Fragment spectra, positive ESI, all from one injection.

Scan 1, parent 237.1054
120.0811   31; 147.0919   388 [C9H11N2+ loss of C3H6OS]; 151.0456   24; 160.0995   29
173.1076   78 [C11H13N2+ loss of CH4OS]; 177.0483   43 [C9H9N2S+ loss of C3H8O]; 178.0560   66; 187.1232   45 [C12H15N2+ loss of H2OS]
191.0640   999 [C10H11N2S+ loss of C2H6O]; 204.0716   28; 205.0797   188 [C11H13N2S+ loss of CH4O]; 219.0952   704 [C12H15N2S+ loss of H2O]
220.1031   160 [C12H16N2S+•]; 237.1059   545 [precursor]
Interpretation: Tentative composition C12H17N2OS+. This ion alone may not settle the call. Confidence 0.56. Retention time: 144 s.

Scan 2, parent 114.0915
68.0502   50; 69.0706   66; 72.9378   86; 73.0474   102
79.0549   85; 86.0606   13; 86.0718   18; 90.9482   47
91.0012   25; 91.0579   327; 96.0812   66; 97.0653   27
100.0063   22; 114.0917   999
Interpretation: Ion C6H12NO+, likely [M+H]+ of C6H11NO; structure open. Retention time: 145 s.

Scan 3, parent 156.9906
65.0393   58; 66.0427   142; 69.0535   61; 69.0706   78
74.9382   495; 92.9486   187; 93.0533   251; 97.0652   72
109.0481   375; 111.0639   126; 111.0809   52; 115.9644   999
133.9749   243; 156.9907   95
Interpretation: Likely inorganic or metal-containing ion. Confidence 0.80. Retention time: 144 s.

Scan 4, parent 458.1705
91.0547   95 [C7H7+]; 97.0401   139 [C4H5N2O+]; 107.0496   44 [C7H7O+]; 118.0654   76 [C8H8N+]
130.0653   86 [C9H8N+]; 134.0602   29; 144.0812   36; 145.0761   29
169.0762   90 [C11H9N2+]; 186.1028   71 [C11H12N3+]; 214.0977   678 [C12H12N3O+]; 248.1072   42 [C17H14NO+]
291.1129   69 [C18H15N2O2+]; 308.1393   999 [C18H18N3O2+]
Interpretation: Tentative composition C26H24N3O5+. Confidence 0.64. Retention time: 150 s.

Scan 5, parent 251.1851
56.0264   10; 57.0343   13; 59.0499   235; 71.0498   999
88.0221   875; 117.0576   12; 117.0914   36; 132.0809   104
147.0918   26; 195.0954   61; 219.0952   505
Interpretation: Ion C12H27O5+, likely [M+H]+ of C12H26O5; structure open. Retention time: 143 s.

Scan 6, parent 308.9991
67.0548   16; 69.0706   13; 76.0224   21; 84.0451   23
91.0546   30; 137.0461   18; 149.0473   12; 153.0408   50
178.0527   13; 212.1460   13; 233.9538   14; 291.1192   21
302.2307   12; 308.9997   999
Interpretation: Fragments with one fitting formula: 91.0546 C7H7+, 84.0451 C4H6NO+, 69.0706 C5H9+, 67.0548 C5H7+. Retention time: 143 s.

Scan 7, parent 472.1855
91.0547   206 [C7H7+]; 107.0495   246 [C7H7O+]; 121.0286   244 [C7H5O2+]; 130.0653   115 [C9H8N+]
137.0598   991 [C8H9O2+]; 165.0548   424 [C9H9O3+]; 214.0976   632 [C12H12N3O+]; 261.1021   144 [C17H13N2O+]
308.1391   999 [C18H18N3O2+]; 320.1389   389 [C16H20N2O5+•]; 412.1652   127; 440.1601   428
454.1753   132; 472.1855   397 [precursor]
Interpretation: Ion C27H26N3O5+, likely [M+H]+ of C27H25N3O5; structure open. Confidence 0.79. Retention time: 156 s.

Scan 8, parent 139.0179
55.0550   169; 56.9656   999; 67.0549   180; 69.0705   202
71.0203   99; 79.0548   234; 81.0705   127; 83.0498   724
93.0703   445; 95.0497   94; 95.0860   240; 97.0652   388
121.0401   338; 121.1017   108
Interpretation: Likely calcium adduct ion: CaC4H7N2O+. A better scan would help confirm this. Confidence 0.77. Retention time: 145 s.

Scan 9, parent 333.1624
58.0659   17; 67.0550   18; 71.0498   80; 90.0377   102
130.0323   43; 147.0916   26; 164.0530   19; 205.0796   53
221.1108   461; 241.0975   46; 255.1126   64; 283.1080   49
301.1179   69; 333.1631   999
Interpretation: Tentative formulas, best first: C18H25N2O2S+ (score 0.86, explains 85%). If right, neutral C18H24N2O2S, [M+H]+. Assuming C18H25N2O2S+: peaks explained: 255.1126 C15H15N2O2+, 241.0975 C14H13N2O2+, 221.1108 C12H17N2S+, 205.0796 C11H13N2S+, 164.0530 C9H10NS+, 147.0916 C9H11N2+, 130.0323 C5H8NOS+, 90.0377 C3H8NS+, 71.0498 C4H7O+. Retention time: 149 s.

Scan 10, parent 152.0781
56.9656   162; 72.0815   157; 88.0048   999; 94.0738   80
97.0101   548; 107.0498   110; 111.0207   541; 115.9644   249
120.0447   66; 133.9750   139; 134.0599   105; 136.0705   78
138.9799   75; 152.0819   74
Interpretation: No annotation. Retention time: 154 s.

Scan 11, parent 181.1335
55.0550   271 [C4H7+]; 57.0707   183 [C4H9+]; 72.0815   219 [C4H10N+]; 83.0497   757 [C5H7O+ loss of C5H10N2]
93.0702   150 [C7H9+ loss of C3H8N2O]; 100.0762   455 [C5H10NO+ loss of C5H7N]; 116.9725   223; 121.0652   383 [C8H9O+ loss of C2H8N2]
121.1014   232 [C9H13+ loss of CH4N2O]; 122.0967   262 [C8H12N+ loss of C2H5NO]; 123.0807   209 [C8H11O+ loss of C2H6N2]; 127.0126   999
154.1227   189 [C9H16NO+ loss of HCN]; 164.0530   367
Interpretation: Ion C10H17N2O+, likely [M+H]+ of C10H16N2O; structure open. Confidence 0.89. Retention time: 150 s.

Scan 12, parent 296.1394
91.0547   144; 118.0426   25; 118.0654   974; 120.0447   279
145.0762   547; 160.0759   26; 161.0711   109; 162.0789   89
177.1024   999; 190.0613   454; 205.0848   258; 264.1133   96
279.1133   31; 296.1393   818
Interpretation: Tentative formulas, best first: C17H18N3O2+ (score 0.85, explains 96%). If right, neutral C17H17N3O2, [M+H]+. Assuming C17H18N3O2+: fragment formulas: 264.1133 C16H14N3O+, 190.0613 C9H8N3O2+, 177.1024 C10H13N2O+, 161.0711 C9H9N2O+, 145.0762 C9H9N2+, 120.0447 C7H6NO+, 118.0654 C8H8N+, 91.0547 C7H7+. Retention time: 139 s.

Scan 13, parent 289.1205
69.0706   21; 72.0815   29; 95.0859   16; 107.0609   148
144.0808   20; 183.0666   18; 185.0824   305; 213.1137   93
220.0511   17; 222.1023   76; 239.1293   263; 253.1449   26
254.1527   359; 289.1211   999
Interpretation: Tentative formulas, best first: C15H18ClN4+ (score 0.74, explains 89%). If right, neutral C15H17ClN4, [M+H]+. Assuming C15H18ClN4+: fragment formulas: 253.1449 C15H17N4+, 239.1293 C14H15N4+, 213.1137 C12H13N4+, 185.0824 C10H9N4+, 183.0666 C10H7N4+, 144.0808 C10H10N+, 107.0609 C6H7N2+, 95.0859 C7H11+, 72.0815 C4H10N+, 69.0706 C5H9+. Retention time: 154 s.

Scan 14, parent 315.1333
134.0602   81 [C8H8NO+]; 163.0727   173 [C5H11N2O4+]; 182.0966   66 [C13H12N+]; 184.0994   86
199.1232   242 [C13H15N2+]; 210.0914   66 [C14H12NO+]; 212.0944   166 [C13H12N2O+•]; 227.1179   999 [C14H15N2O+ loss of C3H4O3]
253.1335   92 [C16H17N2O+ loss of CH2O3]; 255.1127   911 [C15H15N2O2+ loss of C2H4O2]; 269.1284   399 [C16H17N2O2+ loss of CH2O2]; 287.1389   649 [C16H19N2O3+ loss of CO]
297.1232   697 [C17H17N2O3+ loss of H2O]; 315.1339   499 [precursor]
Interpretation: Tentatively C=CC1=C(C)C(=O)NC1=Cc1[nH]c(C=O)c(CCC(=O)O)c1C or a related isomer (C17H18N2O4, [M+H]+). Class: Tetrapyrroles and derivatives. Confidence 0.52. Retention time: 150 s.
Possible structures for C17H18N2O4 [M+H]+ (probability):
- C=CC1=C(C)C(=O)NC1=Cc1[nH]c(C=O)c(CCC(=O)O)c1C (0.41)
- C=CC1=C(C)C(=Cc2[nH]c(C=O)c(CCC(=O)O)c2C)NC1=O (0.23)
- none of these (0.36)

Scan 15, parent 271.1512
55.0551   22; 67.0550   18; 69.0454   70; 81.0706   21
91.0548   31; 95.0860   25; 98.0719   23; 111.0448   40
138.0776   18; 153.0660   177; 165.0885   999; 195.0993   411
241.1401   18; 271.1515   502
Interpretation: Fragments with one fitting formula: 69.0454 C3H5N2+. Tentative formulas, best first: C10H19N6O3+ (score 0.10, explains 94%). Retention time: 142 s.

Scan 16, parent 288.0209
65.0393   126 [C5H5+]; 66.0427   87; 68.0502   165 [C4H6N+]; 92.0500   300 [C6H6N+]
93.0533   317; 108.0448   668 [C6H6NO+]; 109.0482   757; 110.0604   110 [C6H8NO+]
111.0638   118; 156.0115   836 [C6H6NO2S+]; 157.0151   999; 158.0069   103
159.0105   117 [C4H5N3O2S+•]; 288.0205   699 [precursor]
Interpretation: Tentative composition C10H11ClN3O3S+. A better scan would help confirm this. Confidence 0.81. Retention time: 142 s.

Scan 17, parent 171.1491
55.0550   152 [C4H7+]; 57.0707   13; 69.0707   18; 72.0451   816 [C3H6NO+ loss of C6H13N]
83.0861   218 [C6H11+ loss of C3H8N2O]; 84.0451   13; 88.9533   15; 89.0715   790 [C3H9N2O+ loss of C6H10]
93.0704   12; 95.0859   13; 107.0859   14; 111.0805   15
153.0911   12; 171.1493   999 [precursor]
Interpretation: Ion C9H19N2O+, likely [M+H]+ of C9H18N2O; structure open. Confidence 0.90. Retention time: 150 s.
Possible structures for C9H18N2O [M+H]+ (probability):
- 3-Cyclohexyl-1,1-dimethylurea, CN(C)C(=O)NC1CCCCC1 (0.28)
- none of these (0.72)

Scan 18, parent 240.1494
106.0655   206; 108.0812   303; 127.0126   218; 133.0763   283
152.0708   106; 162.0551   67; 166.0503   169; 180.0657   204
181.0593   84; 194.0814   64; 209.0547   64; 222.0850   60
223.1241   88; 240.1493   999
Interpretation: C15H17N3, seen as [M+H]+; assigned to Ditolylguanidine, Cc1ccccc1N=C(N)Nc1ccccc1C. Retention time: 146 s.

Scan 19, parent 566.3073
60.0815   62 [C3H10N+]; 67.0550   14; 70.0658   17; 71.0736   23
84.0816   13; 86.0970   302 [C5H12N+]; 98.9846   21; 104.1074   24
125.0001   188; 184.0736   999; 566.3088   120 [precursor]
Interpretation: Tentative composition C24H50NNaO10P+. This ion alone may not settle the call. Confidence 0.68. Retention time: 154 s.

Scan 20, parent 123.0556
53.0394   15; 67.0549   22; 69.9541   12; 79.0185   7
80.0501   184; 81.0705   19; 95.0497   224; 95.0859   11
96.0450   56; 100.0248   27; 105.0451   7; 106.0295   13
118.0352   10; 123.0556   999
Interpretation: The ion is C6H7N2O+. Retention time: 140 s.

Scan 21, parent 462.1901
74.0065   240 [C2H4NS+]; 76.0222   399 [C2H6NS+]; 84.0450   416 [C4H6NO+]; 95.0860   204 [C7H11+]
109.1016   195 [C8H13+]; 116.0168   179 [C4H6NOS+]; 130.0501   388 [C5H8NO3+]; 131.0454   221 [C4H7N2O3+]
162.0220   372 [C5H8NO3S+]; 177.0330   999 [C5H9N2O3S+]; 179.0488   352 [C5H11N2O3S+]; 333.1479   474 [C14H25N2O5S+]
387.1587   227 [C17H27N2O6S+ loss of C2H5NO2]; 462.1880   373 [precursor]
Interpretation: Ion C19H32N3O8S+, likely [M+H]+ of C19H31N3O8S; structure open. Class: Carboxylic acids and derivatives. Confidence 0.86. Retention time: 145 s.
Possible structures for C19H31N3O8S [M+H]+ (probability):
- CCCCCC1OC(=O)CC1SCC(NC(=O)CCC(N)C(=O)O)C(=O)NCC(=O)O (in silico) (0.08)
- CCCCC=CC(CC(=O)O)SCC(NC(=O)CCC(N)C(=O)O)C(=O)NCC(=O)O (in silico) (0.03)
- none of these (0.89)

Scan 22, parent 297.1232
91.0547   206 [C7H7+]; 103.0546   32; 105.0703   191 [C8H9+]; 118.0416   255 [C8H6O+•]
118.0654   164 [C8H8N+]; 120.0446   439 [C7H6NO+]; 133.0649   13; 150.0914   999 [C9H12NO+]
151.0755   40 [C9H11O2+]; 191.0454   44 [C9H7N2O3+]; 222.0914   51 [C15H12NO+ loss of C2H5NO2]; 265.0972   51 [C16H13N2O2+ loss of CH4O]
269.1284   36; 297.1233   639 [precursor]
Interpretation: Ion C17H17N2O3+, likely [M+H]+ of C17H16N2O3; structure open. Confidence 0.85. Retention time: 147 s.

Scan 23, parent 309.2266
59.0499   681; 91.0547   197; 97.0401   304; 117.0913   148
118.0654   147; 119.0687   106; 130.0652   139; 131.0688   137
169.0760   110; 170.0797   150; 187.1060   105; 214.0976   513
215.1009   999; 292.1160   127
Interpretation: Tentative composition C15H33O6+. Retention time: 148 s.

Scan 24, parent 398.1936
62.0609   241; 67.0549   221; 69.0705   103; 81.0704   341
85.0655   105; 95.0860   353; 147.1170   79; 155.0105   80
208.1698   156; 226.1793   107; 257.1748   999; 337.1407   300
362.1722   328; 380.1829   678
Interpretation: Fragments with one fitting formula: 147.1170 C11H15+, 95.0860 C7H11+, 85.0655 C5H9O+, 81.0704 C6H9+, 69.0705 C5H9+, 67.0549 C5H7+, 62.0609 C2H8NO+. Tentative formulas, best first: C21H29NNaO5+ (score 0.09, explains 87%). Retention time: 147 s.

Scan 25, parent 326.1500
70.0659   142 [C4H8N+]; 91.0548   349 [C7H7+]; 120.0448   224 [C7H6NO+]; 130.0654   456 [C9H8N+]
188.0587   169 [C10H8N2O2+•]; 189.0663   151 [C10H9N2O2+]; 204.0771   386 [C10H10N3O2+]; 218.0926   840 [C11H12N3O2+]
235.0957   470 [C11H13N3O3+•]; 266.1046   241; 266.1295   609 [C16H16N3O+ loss of C2H4O2]; 281.1282   999 [C17H17N2O2+ loss of CH3NO]
294.1235   244 [C17H16N3O2+ loss of CH4O]; 326.1512   459 [precursor]
Interpretation: Tentative composition C18H20N3O3+. A better scan would help confirm this. Confidence 0.71. Retention time: 139 s.

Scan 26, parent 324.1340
91.0548   167 [C7H7+]; 107.0495   168 [C7H7O+]; 113.0601   999 [C6H9O2+]; 118.0655   166 [C8H8N+]
120.0447   558 [C7H6NO+]; 145.0762   168 [C9H9N2+]; 147.0554   180 [C8H7N2O+]; 190.0613   222 [C9H8N3O2+]
218.0564   198 [C10H8N3O3+]; 233.0795   846 [C11H11N3O3+•]; 264.1130   90 [C16H14N3O+ loss of C2H4O2]; 281.1281   92
292.1080   594 [C17H14N3O2+ loss of CH4O]; 324.1350   253 [precursor]
Interpretation: The ion is C18H18N3O3+. A better scan would help confirm this. Confidence 0.94. Retention time: 146 s.

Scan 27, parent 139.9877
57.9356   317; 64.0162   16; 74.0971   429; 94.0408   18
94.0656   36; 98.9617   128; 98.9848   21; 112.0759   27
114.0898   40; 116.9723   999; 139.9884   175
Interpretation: Likely inorganic or metal-containing ion. A better scan would help confirm this. Confidence 0.78. Retention time: 154 s.

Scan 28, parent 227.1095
55.0550   182 [C4H7+]; 57.0707   129 [C4H9+]; 69.0706   149 [C5H9+]; 81.0705   182 [C6H9+]
83.0861   178 [C6H11+]; 95.0860   139 [C7H11+]; 149.0962   189 [C10H13O+ loss of C2H6OS]; 164.1516   162
171.0475   148 [C8H11O2S+ loss of C4H8]; 181.1782   316; 195.0841   176 [C11H15OS+ loss of CH4O]; 210.1074   187 [C12H18OS+•]
212.0865   119 [C11H16O2S+•]; 227.1100   999 [precursor]
Interpretation: Ion C12H19O2S+, likely [M+H]+ of C12H18O2S; structure open. Confidence 0.75. Retention time: 156 s.

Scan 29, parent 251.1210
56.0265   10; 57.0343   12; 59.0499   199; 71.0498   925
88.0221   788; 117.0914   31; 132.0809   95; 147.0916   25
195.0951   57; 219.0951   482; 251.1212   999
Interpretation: Mass differences fit CH4O to 219.0951. Tentative formulas, best first: C13H19N2OS+ (score 0.76, explains 96%). If right, neutral C13H18N2OS, [M+H]+. Assuming C13H19N2OS+: fragments: 219.0951 C12H15N2S+, 195.0951 C10H15N2S+, 132.0809 C9H10N+, 88.0221 C3H6NS+, 71.0498 C4H7O+, 59.0499 C3H7O+. Retention time: 143 s.

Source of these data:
Sample origin: Mus musculus
Acquired on: Q Exactive Plus
Treatment: uninfected control
Extract: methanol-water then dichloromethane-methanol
Material: lung tissue
Health: healthy
Method: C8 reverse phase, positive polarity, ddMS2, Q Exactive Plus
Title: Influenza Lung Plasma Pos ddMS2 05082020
